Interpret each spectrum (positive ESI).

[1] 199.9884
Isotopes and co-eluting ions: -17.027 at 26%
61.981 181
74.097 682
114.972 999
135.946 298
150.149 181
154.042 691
Likely iron adduct ion: FeC5H8N2O3+. Estimated probability 0.56. It comes off at 3.3 min. Collision energy 30.

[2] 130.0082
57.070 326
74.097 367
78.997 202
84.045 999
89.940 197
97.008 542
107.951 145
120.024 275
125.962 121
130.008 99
No formula scored well. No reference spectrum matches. The spectrum may be mixed. It comes off at 3.3 min. Collision energy 30.

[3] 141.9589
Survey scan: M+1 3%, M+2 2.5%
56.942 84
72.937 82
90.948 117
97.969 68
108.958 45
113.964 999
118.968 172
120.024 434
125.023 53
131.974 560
Likely inorganic or metal-containing ion. Estimated probability 0.80. It comes off at 3.3 min. Collision energy 30.

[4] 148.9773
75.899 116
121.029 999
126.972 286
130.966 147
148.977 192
Likely iron adduct ion: FeC3H6N2Na+. This scan alone may not settle the call. Estimated probability 0.94. The spectrum may be mixed. It comes off at 3.3 min. Collision energy 30.

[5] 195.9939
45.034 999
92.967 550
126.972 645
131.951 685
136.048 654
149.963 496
Likely inorganic or metal-containing ion. This scan alone may not settle the call. Estimated probability 0.78. It comes off at 3.3 min. Collision energy 30.

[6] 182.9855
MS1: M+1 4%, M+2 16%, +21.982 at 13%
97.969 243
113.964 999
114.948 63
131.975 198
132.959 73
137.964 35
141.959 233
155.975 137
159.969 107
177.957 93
Likely inorganic or metal-containing ion. Estimated probability 0.80. It comes off at 3.3 min. Collision energy 30.

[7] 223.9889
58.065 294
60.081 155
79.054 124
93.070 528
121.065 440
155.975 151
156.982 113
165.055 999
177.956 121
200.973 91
No formula scored well. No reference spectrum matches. The spectrum may be mixed. It comes off at 3.3 min. Collision energy 30.

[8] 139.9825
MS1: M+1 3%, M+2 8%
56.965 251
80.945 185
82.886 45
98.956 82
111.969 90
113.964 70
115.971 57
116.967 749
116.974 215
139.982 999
Likely inorganic or metal-containing ion. Estimated probability 0.80. It comes off at 3.3 min. Collision energy 30.

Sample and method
Instrument: Thermo Orbitrap Exploris 120
Run details: material: sterilized milk culture; strain: isolate DR1; method: positive ion mode; treatment: thermophilic isolate inoculated, 55 C for 48 hours; group: thermophile; chromatography: Reversed phase; ACQUITY UPLC HSS T3 (150 x 2.1mm,1.8um)
Project: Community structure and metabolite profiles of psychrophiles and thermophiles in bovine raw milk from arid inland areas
